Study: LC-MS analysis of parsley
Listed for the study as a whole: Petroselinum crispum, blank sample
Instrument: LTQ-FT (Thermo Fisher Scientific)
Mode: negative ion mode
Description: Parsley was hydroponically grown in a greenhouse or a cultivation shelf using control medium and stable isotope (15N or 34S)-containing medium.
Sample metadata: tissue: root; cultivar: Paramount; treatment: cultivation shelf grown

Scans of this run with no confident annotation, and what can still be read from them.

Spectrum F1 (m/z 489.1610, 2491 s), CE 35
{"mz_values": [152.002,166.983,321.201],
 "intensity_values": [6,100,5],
 "ann": ["","C3H3O8-",""]}
Assignment: Best ion formula, uncertain: C21H29O13-. This scan alone may not settle the call. (p = 0.84)

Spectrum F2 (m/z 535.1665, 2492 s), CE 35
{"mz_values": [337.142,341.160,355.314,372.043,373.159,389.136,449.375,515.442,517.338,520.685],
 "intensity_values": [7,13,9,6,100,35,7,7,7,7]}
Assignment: Best ion formula, uncertain: C22H31O15-. This ion alone may not settle the call.

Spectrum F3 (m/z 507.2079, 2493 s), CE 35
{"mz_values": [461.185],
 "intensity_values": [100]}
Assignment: Best ion formula, uncertain: C22H35O13-. This scan alone may not settle the call. Much of the strong signal is not assigned to this ion.

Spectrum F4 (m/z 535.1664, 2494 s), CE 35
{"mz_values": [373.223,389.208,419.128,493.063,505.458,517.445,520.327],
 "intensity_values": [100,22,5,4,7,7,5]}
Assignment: Best ion formula, uncertain: C22H31O15-. This ion alone may not settle the call. Much of the strong signal is not assigned to this ion.

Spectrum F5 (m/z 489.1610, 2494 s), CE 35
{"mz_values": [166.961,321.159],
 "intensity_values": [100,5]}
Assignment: Best ion formula, uncertain: C21H29O13-. This scan alone may not settle the call. Much of the strong signal is not assigned to this ion.

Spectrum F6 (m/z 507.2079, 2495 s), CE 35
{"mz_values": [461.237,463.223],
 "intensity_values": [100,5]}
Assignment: Best ion formula, uncertain: C22H35O13-. This scan alone may not settle the call. Much of the strong signal is not assigned to this ion.

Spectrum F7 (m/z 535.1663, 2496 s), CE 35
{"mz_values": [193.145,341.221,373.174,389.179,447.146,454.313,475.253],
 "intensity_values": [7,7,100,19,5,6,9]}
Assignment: Best ion formula, uncertain: C22H31O15-. This ion alone may not settle the call.

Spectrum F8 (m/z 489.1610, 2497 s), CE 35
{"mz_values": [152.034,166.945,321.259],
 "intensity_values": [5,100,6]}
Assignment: Best ion formula, uncertain: C21H29O13-. This scan alone may not settle the call. Much of the strong signal is not assigned to this ion.

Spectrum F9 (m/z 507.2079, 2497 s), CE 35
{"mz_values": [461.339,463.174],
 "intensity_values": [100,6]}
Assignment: Best ion formula, uncertain: C22H35O13-. This scan alone may not settle the call. Much of the strong signal is not assigned to this ion.

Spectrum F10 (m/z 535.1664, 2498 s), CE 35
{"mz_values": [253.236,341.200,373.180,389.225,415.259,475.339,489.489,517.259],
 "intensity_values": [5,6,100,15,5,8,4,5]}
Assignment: Best ion formula, uncertain: C22H31O15-. This ion alone may not settle the call. Much of the strong signal is not assigned to this ion.

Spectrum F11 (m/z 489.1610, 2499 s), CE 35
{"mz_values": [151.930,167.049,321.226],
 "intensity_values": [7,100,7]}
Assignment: Best ion formula, uncertain: C21H29O13-. This scan alone may not settle the call.

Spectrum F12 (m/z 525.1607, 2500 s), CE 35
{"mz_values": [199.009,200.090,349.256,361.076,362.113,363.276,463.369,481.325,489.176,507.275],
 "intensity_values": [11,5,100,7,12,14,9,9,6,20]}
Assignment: Best ion formula, uncertain: C24H29O13-. This ion alone may not settle the call. Much of the strong signal is not assigned to this ion.

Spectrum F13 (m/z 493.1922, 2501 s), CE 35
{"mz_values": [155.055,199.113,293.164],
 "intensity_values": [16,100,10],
 "ann": ["C4H11O6-","C14H15O-",""]}
Assignment: Best ion formula, uncertain: C21H33O13-. This scan alone may not settle the call. (p = 0.69)

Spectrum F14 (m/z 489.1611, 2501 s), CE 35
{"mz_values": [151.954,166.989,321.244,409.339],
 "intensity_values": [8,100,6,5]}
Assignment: Best ion formula, uncertain: C21H29O13-. This scan alone may not settle the call. Much of the strong signal is not assigned to this ion.

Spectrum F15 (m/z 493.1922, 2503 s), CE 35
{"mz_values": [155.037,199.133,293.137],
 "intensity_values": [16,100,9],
 "ann": ["","C11H19O3-",""]}
Assignment: Best ion formula, uncertain: C21H33O13-. (p = 0.70)
